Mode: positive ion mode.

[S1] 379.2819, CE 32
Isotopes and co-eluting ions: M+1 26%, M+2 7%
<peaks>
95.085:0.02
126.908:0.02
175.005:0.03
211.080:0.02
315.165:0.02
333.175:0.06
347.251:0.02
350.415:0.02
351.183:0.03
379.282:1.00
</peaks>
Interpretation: Ion formula probably C21H40NaO4+. Another ion of the same compound would help confirm this. tR 16.6 min.

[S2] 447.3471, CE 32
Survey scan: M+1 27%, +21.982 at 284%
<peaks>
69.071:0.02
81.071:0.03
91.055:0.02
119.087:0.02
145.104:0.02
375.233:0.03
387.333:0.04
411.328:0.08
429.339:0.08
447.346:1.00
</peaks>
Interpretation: Composition C28H47O4+; not identified further. This scan alone may not settle the call. tR 16.6 min.

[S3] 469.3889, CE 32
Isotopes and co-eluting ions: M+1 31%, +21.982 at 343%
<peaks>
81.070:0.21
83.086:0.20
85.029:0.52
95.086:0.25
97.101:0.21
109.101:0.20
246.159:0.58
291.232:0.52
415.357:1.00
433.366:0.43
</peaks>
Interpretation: Precursor loses 3 H2O to 415.357. Low-mass fragments fit 109.101 C8H13+, 95.086 C7H11+, 85.029 C4H5O2+, 83.086 C6H11+, 81.070 C6H9+. tR 16.6 min.

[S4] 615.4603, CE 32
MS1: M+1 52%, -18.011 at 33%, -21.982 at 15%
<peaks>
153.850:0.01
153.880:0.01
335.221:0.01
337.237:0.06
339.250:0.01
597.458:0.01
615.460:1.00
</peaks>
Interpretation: C36H64NaO6+; most likely C36H64O6 as [M+Na]+. No structure assigned. This scan alone may not settle the call. Estimated probability 0.73. tR 16.6 min.
Peaks: 335.221: C20H31O4+; 337.237: C20H33O4+; 339.250: C18H36NaO4+; 615.460: C36H64NaO6+ precursor

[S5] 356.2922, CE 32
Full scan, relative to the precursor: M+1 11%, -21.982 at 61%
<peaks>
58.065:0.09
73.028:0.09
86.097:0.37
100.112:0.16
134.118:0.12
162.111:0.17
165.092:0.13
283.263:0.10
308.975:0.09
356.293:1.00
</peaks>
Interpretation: Composition C22H39NNaO+; not identified further. Another ion of the same compound would help confirm this. tR 16.6 min.

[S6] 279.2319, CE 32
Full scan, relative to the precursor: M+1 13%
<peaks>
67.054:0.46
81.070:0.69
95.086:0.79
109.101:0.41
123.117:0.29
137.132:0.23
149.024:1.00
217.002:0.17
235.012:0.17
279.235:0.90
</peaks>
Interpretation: Low-mass fragments fit 137.132 C10H17+, 123.117 C9H15+, 109.101 C8H13+, 95.086 C7H11+, 81.070 C6H9+, 67.054 C5H7+. tR 16.6 min.

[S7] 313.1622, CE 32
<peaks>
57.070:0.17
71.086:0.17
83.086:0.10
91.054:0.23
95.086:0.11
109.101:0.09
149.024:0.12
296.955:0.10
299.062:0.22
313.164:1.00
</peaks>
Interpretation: Low-mass fragments fit 109.101 C8H13+, 95.086 C7H11+, 91.054 C7H7+, 83.086 C6H11+, 71.086 C5H11+, 57.070 C4H9+. Possible markers: 91.054 (benzyl or tropylium). The spectrum may be mixed. tR 16.7 min.

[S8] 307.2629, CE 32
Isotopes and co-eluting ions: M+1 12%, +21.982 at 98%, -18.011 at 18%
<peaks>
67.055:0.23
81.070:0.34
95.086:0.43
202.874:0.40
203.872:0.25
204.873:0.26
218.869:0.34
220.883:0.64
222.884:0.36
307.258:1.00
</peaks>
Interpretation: Low-mass fragments fit 95.086 C7H11+, 81.070 C6H9+, 67.055 C5H7+. tR 16.7 min.

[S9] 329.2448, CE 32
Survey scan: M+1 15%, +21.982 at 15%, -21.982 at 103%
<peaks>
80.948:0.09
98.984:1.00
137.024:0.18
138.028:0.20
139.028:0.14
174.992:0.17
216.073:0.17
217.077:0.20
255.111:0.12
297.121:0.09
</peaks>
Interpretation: Composition C20H34NaO2+; not identified further. Another ion of the same compound would help confirm this. tR 16.7 min.

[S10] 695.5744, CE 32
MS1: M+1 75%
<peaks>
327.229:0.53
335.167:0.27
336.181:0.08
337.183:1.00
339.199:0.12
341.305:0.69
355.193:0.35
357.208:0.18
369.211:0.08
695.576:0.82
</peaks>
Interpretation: Composition C47H76NaO2+; not identified further. This scan alone may not settle the call. Much of the strong signal is not assigned to this ion. tR 16.7 min.

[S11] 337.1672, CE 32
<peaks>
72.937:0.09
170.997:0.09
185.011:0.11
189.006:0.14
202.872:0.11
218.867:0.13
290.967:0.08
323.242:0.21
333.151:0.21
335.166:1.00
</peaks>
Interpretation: No confident match or formula. The spectrum may be mixed. tR 16.7 min.

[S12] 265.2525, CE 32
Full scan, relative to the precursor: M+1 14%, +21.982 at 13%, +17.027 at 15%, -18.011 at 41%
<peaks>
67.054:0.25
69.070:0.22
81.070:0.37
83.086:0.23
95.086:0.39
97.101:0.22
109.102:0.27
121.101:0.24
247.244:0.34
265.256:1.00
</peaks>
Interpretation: Low-mass fragments fit 121.101 C9H13+, 109.102 C8H13+, 97.101 C7H13+, 95.086 C7H11+, 83.086 C6H11+, 81.070 C6H9+, 69.070 C5H9+, 67.054 C5H7+. tR 16.7 min.

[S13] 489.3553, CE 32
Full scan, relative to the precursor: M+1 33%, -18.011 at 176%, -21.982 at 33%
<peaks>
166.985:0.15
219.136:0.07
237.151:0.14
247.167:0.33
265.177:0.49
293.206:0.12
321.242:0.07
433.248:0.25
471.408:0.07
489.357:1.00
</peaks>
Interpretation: No annotation. tR 16.7 min.

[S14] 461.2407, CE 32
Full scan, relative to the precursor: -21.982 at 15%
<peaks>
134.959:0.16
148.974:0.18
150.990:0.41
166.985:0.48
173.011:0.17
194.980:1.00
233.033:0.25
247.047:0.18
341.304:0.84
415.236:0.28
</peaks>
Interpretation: Precursor loses CH2O2 to 415.236. tR 16.7 min.

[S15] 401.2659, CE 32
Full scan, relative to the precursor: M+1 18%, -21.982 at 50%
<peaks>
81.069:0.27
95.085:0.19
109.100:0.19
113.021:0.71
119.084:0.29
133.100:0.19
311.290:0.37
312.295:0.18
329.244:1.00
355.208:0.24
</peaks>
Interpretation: No confident match or formula. tR 16.7 min.

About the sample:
Species: Homo sapiens
Instrument: Thermo Q Exactive HF-X Orbitrap
Preparation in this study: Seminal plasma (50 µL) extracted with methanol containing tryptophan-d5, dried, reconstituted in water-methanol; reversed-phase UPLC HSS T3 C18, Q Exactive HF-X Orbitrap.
Material: NIST SRM 1950 blood plasma
Run type: standard
Run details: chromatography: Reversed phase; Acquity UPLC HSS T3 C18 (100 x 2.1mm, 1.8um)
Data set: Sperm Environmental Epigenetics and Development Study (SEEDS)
